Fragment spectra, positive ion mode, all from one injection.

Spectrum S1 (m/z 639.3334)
very strong, >70% | 639.3332 [C31H52NaO12+ precursor]
strong, 30-70% | 89.0601 [C4H9O2+], 133.0859
medium, 10-30% | 81.0704 [C6H9+], 87.0445 [C4H7O2+], 95.0859 [C7H11+], 125.0962 [C8H13O+], 211.0936 [C9H16NaO4+], 227.1271 [C12H19O4+], 451.2294 [C22H36NaO8+]
Which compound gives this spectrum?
Ion formula probably C31H52NaO12+. It comes off at 5.0 min.

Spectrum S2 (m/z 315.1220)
very strong, >70% | 149.0595 [C9H9O2+]
medium, 10-30% | 105.0337 [C7H5O+], 150.0628
Annotation?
[M+H]+ of C18H18O5; probably Diethylene glycol dibenzoate, O=C(OCCOCCOC(=O)c1ccccc1)c1ccccc1 or a near isomer. It comes off at 5.1 min.
Structure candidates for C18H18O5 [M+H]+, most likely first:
Diethylene glycol dibenzoate, O=C(OCCOCCOC(=O)c1ccccc1)c1ccccc1 (42%)
something else (58%)

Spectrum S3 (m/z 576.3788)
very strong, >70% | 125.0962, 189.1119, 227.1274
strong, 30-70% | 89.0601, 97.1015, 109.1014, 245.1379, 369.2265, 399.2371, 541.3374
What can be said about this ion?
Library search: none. No confident formula. Small ions: 125.0962 C8H13O+, 109.1014 C8H13+, 97.1015 C7H13+, 89.0601 C4H9O2+. It comes off at 5.0 min.

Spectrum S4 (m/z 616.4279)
very strong, >70% | 185.1534 [C11H21O2+]
medium, 10-30% | 89.0601 [C4H9O2+], 133.0858, 186.1567
Which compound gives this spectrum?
[M+NH4]+ of C29H58O12; best candidate, uncertain: CCCCCCCCC(=O)OCCOCCOCCOCCOCCOCCOCCOCCOCCOCCO. It comes off at 4.9 min.
Structure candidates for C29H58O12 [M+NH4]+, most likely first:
CCCCCCCCC(=O)OCCOCCOCCOCCOCCOCCOCCOCCOCCOCCO (64%)
something else (36%)

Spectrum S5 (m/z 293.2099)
very strong, >70% | 293.2106 [C18H29O3+ precursor]
medium, 10-30% | 81.0704 [C6H9+], 93.0703 [C7H9+], 95.0859 [C7H11+], 107.0870, 109.1014 [C8H13+], 121.1013 [C9H13+], 133.1012, 151.1116 [C10H15O+], 277.2154
Identity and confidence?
The ion is C18H29O3+. It comes off at 5.0 min.

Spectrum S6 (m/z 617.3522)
very strong, >70% | 125.0961 [C8H13O+], 227.1273 [C12H19O4+]
strong, 30-70% | 89.0601 [C4H9O2+], 97.1015 [C7H13+], 133.0874, 189.1118 [C9H17O4+], 241.1469, 411.2373 [C22H35O7+], 429.2469 [C22H37O8+]
medium, 10-30% | 153.0908 [C9H13O2+]
What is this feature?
Ion formula probably C31H53O12+. It comes off at 5.0 min.

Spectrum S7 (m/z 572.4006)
very strong, >70% | 185.1534 [C11H21O2+]
medium, 10-30% | 89.0602 [C4H9O2+], 186.1567
weak, <10% | 133.0859
Annotation?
Likely CCCCCCCCC(=O)OCCOCCOCCOCCOCCOCCOCCOCCOCCO (C27H54O11, [M+NH4]+). It comes off at 4.9 min.
Structure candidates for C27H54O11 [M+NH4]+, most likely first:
CCCCCCCCC(=O)OCCOCCOCCOCCOCCOCCOCCOCCOCCO (73%)
something else (27%)

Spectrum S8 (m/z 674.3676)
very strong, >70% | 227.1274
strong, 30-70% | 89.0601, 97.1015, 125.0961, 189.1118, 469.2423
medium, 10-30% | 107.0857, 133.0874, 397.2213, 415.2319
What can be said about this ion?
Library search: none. No confident formula. Small ions: 125.0961 C8H13O+, 107.0857 C8H11+, 97.1015 C7H13+, 89.0601 C4H9O2+. It comes off at 5.0 min.

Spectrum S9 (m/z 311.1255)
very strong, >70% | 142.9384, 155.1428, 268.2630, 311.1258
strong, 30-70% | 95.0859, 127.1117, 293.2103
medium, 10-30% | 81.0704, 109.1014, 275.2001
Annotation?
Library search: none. No confident formula. Small ions: 155.1428 C10H19O+, 127.1117 C8H15O+, 109.1014 C8H13+, 95.0859 C7H11+, 81.0704 C6H9+. It comes off at 5.0 min.

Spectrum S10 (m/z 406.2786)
very strong, >70% | 201.1483 [C11H21O3+]
strong, 30-70% | 125.0961 [C8H13O+], 189.1120 [C9H17O4+], 227.1273, 245.1379 [C12H21O5+], 371.2428 [C20H35O6+ (loss of H2O + NH3)]
medium, 10-30% | 97.1015 [C7H13+], 109.1013 [C8H13+], 127.1118 [C8H15O+], 202.1516
Which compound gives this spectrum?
Ion formula probably C20H40NO7+. It comes off at 5.1 min.

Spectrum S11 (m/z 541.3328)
very strong, >70% | 109.1014 [C8H13+], 125.0961 [C8H13O+], 189.1119 [C9H17O4+]
strong, 30-70% | 89.0601 [C4H9O2+], 97.1015 [C7H13+], 107.0858 [C8H11+], 227.1274 [C12H19O4+], 369.2264 [C20H33O6+], 399.2368, 541.3351 [C27H50NaO9+ precursor]
Identity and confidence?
Ion formula probably C27H50NaO9+. The call may need more than this one scan. It comes off at 5.0 min.
Structure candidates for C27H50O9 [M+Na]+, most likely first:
CCCCCCCCC(CC(=O)O)OC(=O)CC(CCCCCCC)OC1OC(C)C(O)C(O)C1O (in silico) (9%)
CCCCCCCC(CC(=O)OC)OC(=O)CC(CCCCCCC)OC1OC(C)C(O)C(O)C1O (in silico) (3%)
something else (88%)

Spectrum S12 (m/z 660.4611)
very strong, >70% | 185.1534 [C11H21O2+]
strong, 30-70% | 89.0601
medium, 10-30% | 125.0961 [C8H13O+], 133.0858, 186.1567, 189.1118 [C9H17O4+], 227.1273 [C12H19O4+]
weak, <10% | 97.1015 [C7H13+], 107.0857 [C8H11+], 177.1143
Annotation?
Ion formula probably C35H67NO8P+. The call may need more than this one scan. It comes off at 4.9 min.

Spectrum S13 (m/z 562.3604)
very strong, >70% | 89.0602 [C4H9O2+], 95.0859 [C7H11+], 125.0962 [C8H13O+], 189.1120 [C9H17O4+], 227.1273 [C12H19O4+]
strong, 30-70% | 83.0861 [C6H11+], 97.1016 [C7H13+], 109.1014 [C8H13+], 385.2216 [C20H33O7+], 527.3201 [C28H47O9+ (loss of H2O + NH3)]
Best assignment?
Ion formula probably C28H52NO10+. It comes off at 5.0 min.

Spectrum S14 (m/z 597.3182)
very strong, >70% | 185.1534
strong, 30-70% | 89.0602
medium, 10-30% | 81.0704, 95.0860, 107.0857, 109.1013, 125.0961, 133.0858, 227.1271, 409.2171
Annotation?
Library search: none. No confident formula. Small ions: 125.0961 C8H13O+, 109.1013 C8H13+, 107.0857 C8H11+, 95.0860 C7H11+, 89.0602 C4H9O2+, 81.0704 C6H9+. It comes off at 4.9 min.

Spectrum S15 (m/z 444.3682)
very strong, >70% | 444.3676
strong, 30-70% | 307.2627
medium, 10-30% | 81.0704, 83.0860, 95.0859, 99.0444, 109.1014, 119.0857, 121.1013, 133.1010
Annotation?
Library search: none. Candidate ion formulas, none certain: C25H50NO5+ (68% of fragment height). Small ions: 121.1013 C9H13+, 119.0857 C9H11+, 109.1014 C8H13+, 99.0444 C5H7O2+, 95.0859 C7H11+, 83.0860 C6H11+, 81.0704 C6H9+. It comes off at 4.9 min.

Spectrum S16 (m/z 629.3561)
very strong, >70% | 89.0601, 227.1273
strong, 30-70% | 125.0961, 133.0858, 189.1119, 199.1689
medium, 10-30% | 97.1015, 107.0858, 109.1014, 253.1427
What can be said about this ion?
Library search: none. No confident formula. Small ions: 125.0961 C8H13O+, 109.1014 C8H13+, 107.0858 C8H11+, 97.1015 C7H13+, 89.0601 C4H9O2+. It comes off at 5.0 min.

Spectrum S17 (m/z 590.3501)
very strong, >70% | 125.0962 [C8H13O+], 227.1274 [C12H19O4+]
strong, 30-70% | 89.0602 [C4H9O2+], 97.1016 [C7H13+], 133.0860, 189.1119 [C9H17O4+], 213.1117 [C11H17O4+]
medium, 10-30% | 83.0860 [C6H11+], 95.0860 [C7H11+], 385.2286
What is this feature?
Ion formula probably C29H52NO11+. A better scan would help confirm this. It comes off at 5.0 min.

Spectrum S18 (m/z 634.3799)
very strong, >70% | 227.1274 [C12H19O4+]
strong, 30-70% | 89.0601 [C4H9O2+], 97.1015 [C7H13+], 125.0961 [C8H13O+], 189.1119 [C9H17O4+], 241.1431 [C13H21O4+], 411.2370 [C22H35O7+], 429.2476 [C22H37O8+]
medium, 10-30% | 203.1274 [C10H19O4+], 415.2318 [C21H35O8+]
Identity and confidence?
Ion formula probably C31H56NO12+. It comes off at 5.0 min.

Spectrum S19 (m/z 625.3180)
very strong, >70% | 625.3183 [C30H50NaO12+ precursor]
medium, 10-30% | 211.0938 [C9H16NaO4+], 227.1273 [C12H19O4+], 437.2138 [C21H34NaO8+]
weak, <10% | 89.0602 [C4H9O2+], 97.1016 [C7H13+], 125.0961 [C8H13O+], 189.1119 [C9H17O4+], 212.0973, 438.2172
Annotation?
Ion formula probably C30H50NaO12+. It comes off at 4.9 min.

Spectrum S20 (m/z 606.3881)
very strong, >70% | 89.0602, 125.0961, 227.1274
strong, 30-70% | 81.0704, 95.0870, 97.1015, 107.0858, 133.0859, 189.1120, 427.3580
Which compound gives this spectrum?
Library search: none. No confident formula. Small ions: 125.0961 C8H13O+, 107.0858 C8H11+, 97.1015 C7H13+, 89.0602 C4H9O2+, 81.0704 C6H9+. It comes off at 5.0 min.

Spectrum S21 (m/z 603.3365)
very strong, >70% | 227.1274 [C12H19O4+]
strong, 30-70% | 97.1015 [C7H13+], 125.0961 [C8H13O+], 189.1119 [C9H17O4+], 397.2215 [C21H33O7+], 415.2320 [C21H35O8+]
medium, 10-30% | 153.0908 [C9H13O2+], 171.1012 [C9H15O3+], 416.2354, 567.3159 [C30H47O10+ (loss of 2 H2O)]
Best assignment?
Ion formula probably C30H51O12+. It comes off at 4.9 min.

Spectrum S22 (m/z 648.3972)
very strong, >70% | 89.0602 [C4H9O2+], 227.1311 [C15H17NO+•]
strong, 30-70% | 97.1016 [C7H13+], 125.0962 [C8H13O+], 133.0859, 189.1120 [C9H17O4+]
medium, 10-30% | 81.0704 [C6H9+], 87.0446 [C4H7O2+], 107.0858 [C8H11+], 109.1014 [C8H13+]
Identity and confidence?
Ion formula probably C32H58NO12+. It comes off at 4.9 min.

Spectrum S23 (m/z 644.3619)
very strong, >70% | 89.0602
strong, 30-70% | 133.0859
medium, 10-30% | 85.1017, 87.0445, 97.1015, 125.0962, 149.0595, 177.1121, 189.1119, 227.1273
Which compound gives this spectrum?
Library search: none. Candidate ion formulas, none certain: C32H54NO12+ (97% of fragment height). Small ions: 125.0962 C8H13O+, 97.1015 C7H13+, 89.0602 C4H9O2+, 87.0445 C4H7O2+, 85.1017 C6H13+. It comes off at 5.0 min.

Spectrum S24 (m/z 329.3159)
very strong, >70% | 268.2630 [C17H34NO+ (loss of C2H7NO)]
medium, 10-30% | 269.2663, 329.3159 [C19H41N2O2+ precursor]
weak, <10% | 109.1014 [C8H13+], 173.1171
What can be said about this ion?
[M+H]+ of C19H40N2O2; a weak lead is N,N-dimethyl-3-(tetradecanoylamino)propan-1-amine oxide, CCCCCCCCCCCCCC(=O)NCCC[N+](C)(C)[O-] or something close to it. It comes off at 5.0 min.
Structure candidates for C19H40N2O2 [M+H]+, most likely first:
N,N-dimethyl-3-(tetradecanoylamino)propan-1-amine oxide, CCCCCCCCCCCCCC(=O)NCCC[N+](C)(C)[O-] (61%)
something else (39%)

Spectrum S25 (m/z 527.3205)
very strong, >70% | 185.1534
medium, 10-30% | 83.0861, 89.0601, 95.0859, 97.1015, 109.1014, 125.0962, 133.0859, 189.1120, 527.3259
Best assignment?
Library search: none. Candidate ion formulas, none certain: C28H47O9+ (96% of fragment height). Assuming C28H47O9+: assigned ions: 189.1120 C9H17O4+, 185.1534 C11H21O2+, 125.0962 C8H13O+, 109.1014 C8H13+, 97.1015 C7H13+, 95.0859 C7H11+, 89.0601 C4H9O2+, 83.0861 C6H11+. It comes off at 5.0 min.

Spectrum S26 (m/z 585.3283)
very strong, >70% | 97.1015 [C7H13+], 125.0961 [C8H13O+], 189.1119 [C9H17O4+], 227.1274 [C12H19O4+]
strong, 30-70% | 89.0601 [C4H9O2+], 153.0908 [C9H13O2+], 397.2213 [C21H33O7+]
medium, 10-30% | 83.0860 [C6H11+], 107.0857 [C8H11+], 133.0858
What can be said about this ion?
Ion formula probably C30H49O11+. It comes off at 4.9 min.

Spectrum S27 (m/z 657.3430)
very strong, >70% | 227.1273 [C12H19O4+]
strong, 30-70% | 89.0601 [C4H9O2+], 97.1015 [C7H13+], 125.0961 [C8H13O+], 189.1117 [C9H17O4+], 397.2216 [C21H33O7+], 469.2423
medium, 10-30% | 107.0857 [C8H11+], 133.0874, 415.2320
Annotation?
Ion formula probably C31H54NaO13+. This ion alone may not settle the call. It comes off at 5.0 min.

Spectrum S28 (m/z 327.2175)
very strong, >70% | 101.0600 [C5H9O2+], 111.0443 [C6H7O2+]
strong, 30-70% | 81.0704 [C6H9+], 83.0861 [C6H11+], 93.0703 [C7H9+], 95.0859 [C7H11+], 107.0858 [C8H11+], 129.0547 [C6H9O3+], 147.0652 [C6H11O4+], 163.1480 [C12H19+]
Which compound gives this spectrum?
Ion formula probably C18H31O5+. It comes off at 4.9 min.

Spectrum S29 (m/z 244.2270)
very strong, >70% | 227.2002 [C14H27O2+ (loss of NH3)], 244.2269 [C14H30NO2+ precursor]
medium, 10-30% | 81.0704 [C6H9+], 83.0860 [C6H11+], 85.1017 [C6H13+], 95.0859 [C7H11+], 109.1014 [C8H13+], 183.1742 [C12H23O+ (loss of C2H7NO)], 226.2162 [C14H28NO+ (loss of H2O)], 228.2036
Identity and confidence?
[M+H]+ of C14H29NO2; a weak lead is N-(3-hydroxypropyl)undecanamide, CCCCCCCCCCC(=O)NCCCO or something close to it. It comes off at 5.0 min.
Structure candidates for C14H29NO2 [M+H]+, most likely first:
N-lauroylethanolamine, CCCCCCCCCCCC(=O)NCCO (30%)
N-(3-hydroxypropyl)undecanamide, CCCCCCCCCCC(=O)NCCCO (11%)
2-aminoethyl dodecanoate, CCCCCCCCCCCC(=O)OCCN (5%)
something else (54%)

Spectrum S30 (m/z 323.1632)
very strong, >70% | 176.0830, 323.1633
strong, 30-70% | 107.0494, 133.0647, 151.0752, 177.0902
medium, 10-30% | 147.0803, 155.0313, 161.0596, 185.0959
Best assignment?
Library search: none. Candidate ion formulas, none certain: C21H23O3+ (85% of fragment height); C16H24ClN4O+ (91% of fragment height). Assuming C21H23O3+: fragments: 185.0959 C13H13O+, 177.0902 C11H13O2+, 161.0596 C10H9O2+, 151.0752 C9H11O2+, 147.0803 C10H11O+, 133.0647 C9H9O+, 107.0494 C7H7O+. It comes off at 5.0 min.

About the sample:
Source given for the study: environmental samples
Instrument: Q Exactive
Preparation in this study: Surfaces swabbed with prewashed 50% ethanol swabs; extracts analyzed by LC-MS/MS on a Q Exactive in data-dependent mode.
Material: surface swab
Setting: roommates apartment
Extract: 50% ethanol swab
Project: MS Human Habitat Group 4
Tags: Room, floor, furniture, environment
Accession: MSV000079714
